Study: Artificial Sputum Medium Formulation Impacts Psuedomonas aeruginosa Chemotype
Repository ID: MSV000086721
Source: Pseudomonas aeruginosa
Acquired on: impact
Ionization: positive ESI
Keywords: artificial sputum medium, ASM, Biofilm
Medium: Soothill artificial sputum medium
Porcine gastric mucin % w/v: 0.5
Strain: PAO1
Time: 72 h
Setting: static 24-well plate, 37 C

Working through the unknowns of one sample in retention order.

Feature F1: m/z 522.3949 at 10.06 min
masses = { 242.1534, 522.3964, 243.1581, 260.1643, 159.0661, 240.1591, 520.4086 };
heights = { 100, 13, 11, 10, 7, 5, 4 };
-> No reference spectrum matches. Formula candidates: C27H56NO8+ (score 0.19, explains 81%).

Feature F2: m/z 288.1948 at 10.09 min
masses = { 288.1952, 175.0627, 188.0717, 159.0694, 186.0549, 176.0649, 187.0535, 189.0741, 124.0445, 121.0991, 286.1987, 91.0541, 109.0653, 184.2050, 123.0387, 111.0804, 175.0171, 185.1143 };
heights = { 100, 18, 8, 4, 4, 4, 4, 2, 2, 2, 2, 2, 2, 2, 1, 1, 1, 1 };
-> Best ion formula, uncertain: C18H26NO2+. A better scan would help confirm this.

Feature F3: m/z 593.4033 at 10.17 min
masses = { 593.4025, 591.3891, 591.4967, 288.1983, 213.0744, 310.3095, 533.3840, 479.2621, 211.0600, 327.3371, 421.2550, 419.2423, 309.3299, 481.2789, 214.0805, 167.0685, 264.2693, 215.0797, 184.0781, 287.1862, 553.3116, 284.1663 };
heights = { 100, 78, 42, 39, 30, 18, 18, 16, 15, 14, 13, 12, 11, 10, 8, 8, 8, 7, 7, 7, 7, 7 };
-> Best ion formula, uncertain: C32H58NaO8+. A better scan would help confirm this.

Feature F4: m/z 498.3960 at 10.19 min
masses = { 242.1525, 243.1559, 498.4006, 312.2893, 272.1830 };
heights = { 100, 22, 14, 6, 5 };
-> Peaks explained: 312.2893 C19H38NO2+, 242.1525 C16H20NO+. Best ion formula, uncertain: C32H52NO3+. Estimated probability 0.72.

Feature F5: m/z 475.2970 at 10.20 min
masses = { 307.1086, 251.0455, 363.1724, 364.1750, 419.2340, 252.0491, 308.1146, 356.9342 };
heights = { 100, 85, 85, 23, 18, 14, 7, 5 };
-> Fragments: 419.2340 C24H36O4P+, 363.1724 C20H28O4P+, 307.1086 C16H20O4P+, 251.0455 C12H12O4P+. Ion C28H44O4P+, likely [M+H]+ of C28H43O4P; structure open. Likely class: Organic phosphoric acids and derivatives. Estimated probability 0.89.
Chance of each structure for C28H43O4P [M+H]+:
  bis(2,4-ditert-butylphenyl) hydrogen phosphate, CC(C)(C)c1ccc(OP(=O)(O)Oc2ccc(C(C)(C)C)cc2C(C)(C)C)c(C(C)(C)C)c1: 0.30
  bis(2,6-ditert-butylphenyl) hydrogen phosphate, CC(C)(C)c1cccc(C(C)(C)C)c1OP(=O)(O)Oc1c(C(C)(C)C)cccc1C(C)(C)C: 0.07
  CC(C)(C)CC(C)(C)c1ccc(OP(=O)(O)Oc2ccc(C(C)(C)CC(C)(C)C)cc2)cc1: 0.04
  bis(3,5-ditert-butylphenyl) hydrogen phosphate, CC(C)(C)c1cc(OP(=O)(O)Oc2cc(C(C)(C)C)cc(C(C)(C)C)c2)cc(C(C)(C)C)c1: 0.03
  none of these: 0.56

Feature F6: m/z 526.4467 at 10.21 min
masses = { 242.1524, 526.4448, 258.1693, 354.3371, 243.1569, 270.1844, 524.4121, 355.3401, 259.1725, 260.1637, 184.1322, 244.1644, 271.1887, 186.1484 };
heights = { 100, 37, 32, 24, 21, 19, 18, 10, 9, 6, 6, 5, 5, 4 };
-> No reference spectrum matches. Formula candidates: C31H60NO5+ (score 0.49, explains 81%).

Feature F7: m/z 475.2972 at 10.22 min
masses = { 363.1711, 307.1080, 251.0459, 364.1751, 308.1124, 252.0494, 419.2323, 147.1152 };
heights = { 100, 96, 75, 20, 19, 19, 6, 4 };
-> Fragments: 363.1711 C20H28O4P+, 307.1080 C16H20O4P+, 251.0459 C12H12O4P+. Ion C28H44O4P+, likely [M+H]+ of C28H43O4P; structure open. Estimated probability 0.88.
Chance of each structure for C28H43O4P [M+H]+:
  bis(2,4-ditert-butylphenyl) hydrogen phosphate, CC(C)(C)c1ccc(OP(=O)(O)Oc2ccc(C(C)(C)C)cc2C(C)(C)C)c(C(C)(C)C)c1: 0.30
  bis(2,6-ditert-butylphenyl) hydrogen phosphate, CC(C)(C)c1cccc(C(C)(C)C)c1OP(=O)(O)Oc1c(C(C)(C)C)cccc1C(C)(C)C: 0.07
  CC(C)(C)CC(C)(C)c1ccc(OP(=O)(O)Oc2ccc(C(C)(C)CC(C)(C)C)cc2)cc1: 0.04
  bis(3,5-ditert-butylphenyl) hydrogen phosphate, CC(C)(C)c1cc(OP(=O)(O)Oc2cc(C(C)(C)C)cc(C(C)(C)C)c2)cc(C(C)(C)C)c1: 0.03
  none of these: 0.56

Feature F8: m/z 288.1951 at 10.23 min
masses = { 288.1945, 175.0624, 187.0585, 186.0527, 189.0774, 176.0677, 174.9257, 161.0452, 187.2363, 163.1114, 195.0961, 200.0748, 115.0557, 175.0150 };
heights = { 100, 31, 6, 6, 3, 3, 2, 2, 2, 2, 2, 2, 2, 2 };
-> Best ion formula, uncertain: C18H26NO2+. Likely class: Quinolines and derivatives. Estimated probability 0.84.
